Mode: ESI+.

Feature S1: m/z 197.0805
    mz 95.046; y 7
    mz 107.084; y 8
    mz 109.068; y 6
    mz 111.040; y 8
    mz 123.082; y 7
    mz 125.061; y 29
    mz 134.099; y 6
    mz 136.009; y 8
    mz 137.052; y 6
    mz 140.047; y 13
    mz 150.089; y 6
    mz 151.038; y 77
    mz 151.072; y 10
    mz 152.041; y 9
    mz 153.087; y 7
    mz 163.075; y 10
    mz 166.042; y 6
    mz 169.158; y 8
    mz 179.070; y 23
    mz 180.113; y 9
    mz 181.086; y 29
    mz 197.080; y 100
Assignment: Losses from the precursor: H2O to 179.070, C2H6O to 151.038. C10H13O4+; most likely C10H12O4 as [M+H]+. No structure assigned. Eluted at 2.3 min.

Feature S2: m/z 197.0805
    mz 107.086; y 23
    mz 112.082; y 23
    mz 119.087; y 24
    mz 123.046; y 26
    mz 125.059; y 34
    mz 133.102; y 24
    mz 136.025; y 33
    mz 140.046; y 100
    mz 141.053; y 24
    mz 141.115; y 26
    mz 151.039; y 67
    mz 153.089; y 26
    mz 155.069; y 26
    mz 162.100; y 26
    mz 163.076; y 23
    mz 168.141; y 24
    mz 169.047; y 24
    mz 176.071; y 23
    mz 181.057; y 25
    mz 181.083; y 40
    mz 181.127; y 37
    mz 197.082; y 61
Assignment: Losses from the precursor: C2H2O to 155.069. Best ion formula, uncertain: C10H13O4+. Eluted at 2.3 min.

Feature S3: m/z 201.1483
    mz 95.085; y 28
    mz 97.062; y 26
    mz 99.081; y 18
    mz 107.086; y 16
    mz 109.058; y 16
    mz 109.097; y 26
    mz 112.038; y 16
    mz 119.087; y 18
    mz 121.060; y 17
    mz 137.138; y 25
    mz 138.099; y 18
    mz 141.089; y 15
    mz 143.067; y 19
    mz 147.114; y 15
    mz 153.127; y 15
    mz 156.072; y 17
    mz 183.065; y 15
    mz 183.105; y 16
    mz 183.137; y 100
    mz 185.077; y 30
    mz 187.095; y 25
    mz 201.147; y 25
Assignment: Losses from the precursor: H2O to 183.137. Composition C11H21O3+; not identified further. Much of the strong signal is not assigned to this ion. Eluted at 2.4 min.

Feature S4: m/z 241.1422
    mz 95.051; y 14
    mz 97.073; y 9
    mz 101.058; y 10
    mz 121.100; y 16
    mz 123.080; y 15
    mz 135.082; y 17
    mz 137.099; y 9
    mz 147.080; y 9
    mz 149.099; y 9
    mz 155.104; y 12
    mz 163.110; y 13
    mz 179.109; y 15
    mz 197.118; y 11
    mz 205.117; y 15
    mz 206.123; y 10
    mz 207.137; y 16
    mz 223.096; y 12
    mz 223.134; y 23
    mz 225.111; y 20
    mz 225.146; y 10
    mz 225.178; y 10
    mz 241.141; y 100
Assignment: Best ion formula, uncertain: C11H22NaO4+. Another ion of the same compound would help confirm this. Eluted at 2.4 min.

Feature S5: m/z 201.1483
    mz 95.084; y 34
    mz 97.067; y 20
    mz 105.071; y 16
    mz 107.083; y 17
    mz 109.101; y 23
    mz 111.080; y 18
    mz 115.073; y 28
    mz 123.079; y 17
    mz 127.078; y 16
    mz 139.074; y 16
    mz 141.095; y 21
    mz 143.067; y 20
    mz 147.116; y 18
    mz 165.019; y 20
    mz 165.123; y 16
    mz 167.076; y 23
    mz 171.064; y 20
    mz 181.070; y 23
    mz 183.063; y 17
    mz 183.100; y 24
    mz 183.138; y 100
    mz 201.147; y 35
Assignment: Losses from the precursor: 3 H2O to 147.116. Composition C11H21O3+; not identified further. Eluted at 2.4 min.

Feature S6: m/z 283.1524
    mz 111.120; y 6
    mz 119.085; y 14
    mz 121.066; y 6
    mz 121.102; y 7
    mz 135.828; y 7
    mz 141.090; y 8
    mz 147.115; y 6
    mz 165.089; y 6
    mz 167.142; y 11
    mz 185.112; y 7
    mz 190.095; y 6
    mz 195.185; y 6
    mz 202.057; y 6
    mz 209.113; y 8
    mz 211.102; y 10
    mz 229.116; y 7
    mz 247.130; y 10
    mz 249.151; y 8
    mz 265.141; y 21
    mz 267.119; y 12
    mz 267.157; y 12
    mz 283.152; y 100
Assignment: Losses from the precursor: H2O to 265.141, 2 H2O to 247.130. Best ion formula, uncertain: C15H23O5+. This scan alone may not settle the call. Eluted at 2.4 min.

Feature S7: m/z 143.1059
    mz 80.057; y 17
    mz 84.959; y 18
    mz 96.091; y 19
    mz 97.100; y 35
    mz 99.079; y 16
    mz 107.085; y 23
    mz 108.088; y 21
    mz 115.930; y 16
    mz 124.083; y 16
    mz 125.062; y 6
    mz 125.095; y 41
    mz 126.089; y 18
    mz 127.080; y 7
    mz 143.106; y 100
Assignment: Losses from the precursor: H2O to 125.095, 2 H2O to 107.085, CH2O2 to 97.100. Composition C8H15O2+; not identified further. Another ion of the same compound would help confirm this. Eluted at 2.4 min.

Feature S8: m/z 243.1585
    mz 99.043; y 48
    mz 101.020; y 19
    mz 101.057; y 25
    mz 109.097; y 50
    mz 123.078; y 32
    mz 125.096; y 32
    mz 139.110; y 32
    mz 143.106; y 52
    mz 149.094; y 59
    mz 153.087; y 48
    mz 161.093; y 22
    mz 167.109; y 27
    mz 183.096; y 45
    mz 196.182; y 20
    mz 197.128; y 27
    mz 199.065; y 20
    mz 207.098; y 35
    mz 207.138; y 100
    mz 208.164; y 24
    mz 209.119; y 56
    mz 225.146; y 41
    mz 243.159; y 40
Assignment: Losses from the precursor: H2O to 225.146. Composition C13H23O4+; not identified further. This scan alone may not settle the call. Much of the strong signal is not assigned to this ion. Eluted at 2.5 min.

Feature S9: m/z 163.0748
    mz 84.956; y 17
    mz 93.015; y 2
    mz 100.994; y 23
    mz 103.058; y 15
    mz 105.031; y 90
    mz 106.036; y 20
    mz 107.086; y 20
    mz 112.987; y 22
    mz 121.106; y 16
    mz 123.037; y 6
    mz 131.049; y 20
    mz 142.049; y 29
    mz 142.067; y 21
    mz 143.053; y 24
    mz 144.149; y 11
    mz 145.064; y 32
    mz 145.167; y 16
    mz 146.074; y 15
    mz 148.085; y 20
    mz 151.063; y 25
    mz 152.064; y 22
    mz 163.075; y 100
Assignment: Losses from the precursor: H2O to 145.064, CH4O to 131.049. Composition C10H11O2+; not identified further. This scan alone may not settle the call. Much of the strong signal is not assigned to this ion. Eluted at 2.5 min.

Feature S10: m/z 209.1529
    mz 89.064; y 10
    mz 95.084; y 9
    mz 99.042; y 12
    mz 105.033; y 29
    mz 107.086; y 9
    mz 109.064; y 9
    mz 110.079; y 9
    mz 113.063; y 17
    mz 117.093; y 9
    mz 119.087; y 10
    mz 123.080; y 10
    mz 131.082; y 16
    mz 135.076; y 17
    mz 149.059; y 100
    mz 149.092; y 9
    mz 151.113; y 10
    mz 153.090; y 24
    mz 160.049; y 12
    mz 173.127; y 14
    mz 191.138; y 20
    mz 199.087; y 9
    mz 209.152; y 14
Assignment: Losses from the precursor: C4H8 to 153.090. Best ion formula, uncertain: C13H21O2+. Much of the strong signal is not assigned to this ion. Eluted at 2.5 min.

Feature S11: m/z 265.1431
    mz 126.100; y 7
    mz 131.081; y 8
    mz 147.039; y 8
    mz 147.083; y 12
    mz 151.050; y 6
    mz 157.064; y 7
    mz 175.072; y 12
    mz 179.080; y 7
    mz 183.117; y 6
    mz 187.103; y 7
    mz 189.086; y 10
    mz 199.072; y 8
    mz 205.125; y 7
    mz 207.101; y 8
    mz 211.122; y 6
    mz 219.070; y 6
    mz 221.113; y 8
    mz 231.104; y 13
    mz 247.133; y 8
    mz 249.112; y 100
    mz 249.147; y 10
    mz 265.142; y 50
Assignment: Best ion formula, uncertain: C15H21O4+. Eluted at 2.6 min.
Chance of each structure for C15H20O4 [M+H]+: Michelenolide, C=C1C(=O)OC2C1CCC1(C)OC1CCC1(C)OC21, p=13%; C=C1C(=O)OC2CC(C)=CCCC3(C)OC3C(O)C12, p=3%; 14-Hydroxy-Parthenolide, C=C1C(=O)OC2C1CCC(CO)=CCCC1(C)OC21, p=3%; none of these, p=81%

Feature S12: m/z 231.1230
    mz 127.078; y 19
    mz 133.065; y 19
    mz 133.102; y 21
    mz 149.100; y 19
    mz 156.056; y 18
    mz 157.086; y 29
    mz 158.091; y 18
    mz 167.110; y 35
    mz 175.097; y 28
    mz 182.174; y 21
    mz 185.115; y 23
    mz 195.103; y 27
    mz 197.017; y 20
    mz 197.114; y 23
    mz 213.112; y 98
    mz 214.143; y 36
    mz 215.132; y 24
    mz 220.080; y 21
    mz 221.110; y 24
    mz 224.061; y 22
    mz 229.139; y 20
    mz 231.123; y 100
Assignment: Losses from the precursor: H2O to 213.112. Best ion formula, uncertain: C11H19O5+. Eluted at 2.6 min.

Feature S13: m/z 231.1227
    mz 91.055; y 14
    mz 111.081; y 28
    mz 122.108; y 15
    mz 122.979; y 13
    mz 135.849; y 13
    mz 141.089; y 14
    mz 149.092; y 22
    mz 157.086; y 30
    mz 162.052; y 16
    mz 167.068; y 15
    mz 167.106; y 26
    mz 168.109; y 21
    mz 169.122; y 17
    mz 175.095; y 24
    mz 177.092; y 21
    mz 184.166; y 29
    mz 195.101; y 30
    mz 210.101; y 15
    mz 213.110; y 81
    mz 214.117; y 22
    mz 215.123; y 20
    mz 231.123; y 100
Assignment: Losses from the precursor: H2O to 213.110, 2 H2O to 195.101, CH2O2 + H2O to 167.106. Composition C11H19O5+; not identified further. Eluted at 2.7 min.

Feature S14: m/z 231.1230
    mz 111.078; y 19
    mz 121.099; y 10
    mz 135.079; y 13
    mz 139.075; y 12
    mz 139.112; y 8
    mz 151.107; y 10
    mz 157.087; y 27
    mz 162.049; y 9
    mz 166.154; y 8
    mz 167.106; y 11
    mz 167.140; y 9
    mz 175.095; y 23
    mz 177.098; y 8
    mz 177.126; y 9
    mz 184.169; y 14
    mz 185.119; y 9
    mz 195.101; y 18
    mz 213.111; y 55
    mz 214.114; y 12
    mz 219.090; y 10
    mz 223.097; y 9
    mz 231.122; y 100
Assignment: Losses from the precursor: H2O to 213.111, 2 H2O to 195.101, CH2O2 + H2O to 167.106. Composition C11H19O5+; not identified further. Eluted at 2.7 min.

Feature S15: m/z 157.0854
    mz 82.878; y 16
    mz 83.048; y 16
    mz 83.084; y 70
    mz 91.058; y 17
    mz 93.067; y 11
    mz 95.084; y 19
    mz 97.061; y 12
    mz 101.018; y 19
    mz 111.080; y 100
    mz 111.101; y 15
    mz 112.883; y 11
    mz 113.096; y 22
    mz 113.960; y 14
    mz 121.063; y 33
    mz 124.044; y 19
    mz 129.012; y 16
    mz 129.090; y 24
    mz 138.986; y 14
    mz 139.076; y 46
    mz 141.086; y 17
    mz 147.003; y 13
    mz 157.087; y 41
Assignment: Losses from the precursor: CO to 129.090, 2 H2O to 121.063, CH2O2 to 111.080, C2H2O3 to 83.084. Best ion formula, uncertain: C8H13O3+. Eluted at 2.7 min.

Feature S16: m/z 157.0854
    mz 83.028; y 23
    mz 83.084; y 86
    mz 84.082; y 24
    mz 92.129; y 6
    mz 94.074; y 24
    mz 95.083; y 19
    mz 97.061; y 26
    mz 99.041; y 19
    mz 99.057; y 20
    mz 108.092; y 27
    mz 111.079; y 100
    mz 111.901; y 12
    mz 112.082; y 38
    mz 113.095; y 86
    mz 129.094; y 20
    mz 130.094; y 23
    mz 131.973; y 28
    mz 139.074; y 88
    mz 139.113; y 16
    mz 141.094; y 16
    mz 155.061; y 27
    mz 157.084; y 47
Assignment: Losses from the precursor: H2O to 139.074, CO2 to 113.095, CH2O2 to 111.079, C2H2O3 to 83.084. Eluted at 2.7 min.

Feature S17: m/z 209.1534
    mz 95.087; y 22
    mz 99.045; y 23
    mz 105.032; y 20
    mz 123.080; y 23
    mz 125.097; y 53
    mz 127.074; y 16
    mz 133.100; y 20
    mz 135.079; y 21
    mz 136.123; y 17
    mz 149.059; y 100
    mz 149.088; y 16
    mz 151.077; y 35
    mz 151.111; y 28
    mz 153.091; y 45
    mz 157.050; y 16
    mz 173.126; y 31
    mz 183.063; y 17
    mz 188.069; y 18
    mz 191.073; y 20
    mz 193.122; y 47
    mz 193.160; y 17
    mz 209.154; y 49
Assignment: Losses from the precursor: C4H8 to 153.091. Best ion formula, uncertain: C13H21O2+. Much of the strong signal is not assigned to this ion. Eluted at 2.7 min.

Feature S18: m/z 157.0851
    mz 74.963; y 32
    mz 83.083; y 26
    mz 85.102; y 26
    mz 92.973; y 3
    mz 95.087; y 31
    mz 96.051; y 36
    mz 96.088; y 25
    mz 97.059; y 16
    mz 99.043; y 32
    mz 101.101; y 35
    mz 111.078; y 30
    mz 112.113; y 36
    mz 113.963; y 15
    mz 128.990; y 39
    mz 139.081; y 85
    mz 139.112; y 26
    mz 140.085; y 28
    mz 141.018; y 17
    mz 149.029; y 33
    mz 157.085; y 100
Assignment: Losses from the precursor: CH2O2 to 111.078, C2H2O3 to 83.083. Best ion formula, uncertain: C8H13O3+. This scan alone may not settle the call. Much of the strong signal is not assigned to this ion. Eluted at 2.7 min.

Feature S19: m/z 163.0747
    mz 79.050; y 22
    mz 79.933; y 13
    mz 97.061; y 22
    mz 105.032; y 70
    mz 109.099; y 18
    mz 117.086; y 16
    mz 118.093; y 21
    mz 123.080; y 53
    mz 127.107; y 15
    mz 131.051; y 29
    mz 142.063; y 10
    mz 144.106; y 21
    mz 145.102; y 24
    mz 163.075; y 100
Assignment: Best ion formula, uncertain: C10H11O2+. This scan alone may not settle the call. Eluted at 2.8 min.

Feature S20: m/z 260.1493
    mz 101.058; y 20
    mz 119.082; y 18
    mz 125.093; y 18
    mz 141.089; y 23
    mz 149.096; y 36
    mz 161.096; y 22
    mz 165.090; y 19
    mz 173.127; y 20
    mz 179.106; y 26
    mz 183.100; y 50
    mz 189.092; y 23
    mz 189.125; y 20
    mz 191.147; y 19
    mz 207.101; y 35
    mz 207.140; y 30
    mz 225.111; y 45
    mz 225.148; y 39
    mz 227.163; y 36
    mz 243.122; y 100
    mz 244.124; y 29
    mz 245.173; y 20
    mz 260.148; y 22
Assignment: Losses from the precursor: NH3 to 243.122, H2O + NH3 to 225.111. Composition C12H22NO5+; not identified further. Much of the strong signal is not assigned to this ion. Eluted at 2.8 min.

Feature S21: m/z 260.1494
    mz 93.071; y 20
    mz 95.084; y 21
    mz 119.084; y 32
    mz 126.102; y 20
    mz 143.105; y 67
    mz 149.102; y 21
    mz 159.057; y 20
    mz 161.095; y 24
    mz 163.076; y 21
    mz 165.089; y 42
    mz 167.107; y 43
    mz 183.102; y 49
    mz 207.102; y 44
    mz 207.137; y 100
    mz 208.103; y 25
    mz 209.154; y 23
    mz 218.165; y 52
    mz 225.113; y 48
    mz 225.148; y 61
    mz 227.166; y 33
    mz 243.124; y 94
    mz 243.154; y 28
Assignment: Composition C12H22NO5+; not identified further. Much of the strong signal is not assigned to this ion. Eluted at 2.9 min.

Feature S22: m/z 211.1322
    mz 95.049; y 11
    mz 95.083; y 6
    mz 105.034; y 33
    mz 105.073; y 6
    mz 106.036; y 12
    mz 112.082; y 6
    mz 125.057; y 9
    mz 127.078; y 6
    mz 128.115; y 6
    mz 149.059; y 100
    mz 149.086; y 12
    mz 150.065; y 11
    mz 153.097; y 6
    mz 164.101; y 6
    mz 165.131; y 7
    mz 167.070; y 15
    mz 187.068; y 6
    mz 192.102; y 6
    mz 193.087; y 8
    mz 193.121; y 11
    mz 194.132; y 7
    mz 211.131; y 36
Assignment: Losses from the precursor: H2O to 193.121. Best ion formula, uncertain: C12H19O3+. Eluted at 2.9 min.

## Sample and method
Organism or sample type: Homo sapiens
Instrument: maXis
Preparation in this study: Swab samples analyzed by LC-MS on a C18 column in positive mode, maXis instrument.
Material: skin swab, navel
Method: C18 column, positive mode, maXis
Dataset: Surferbiome London
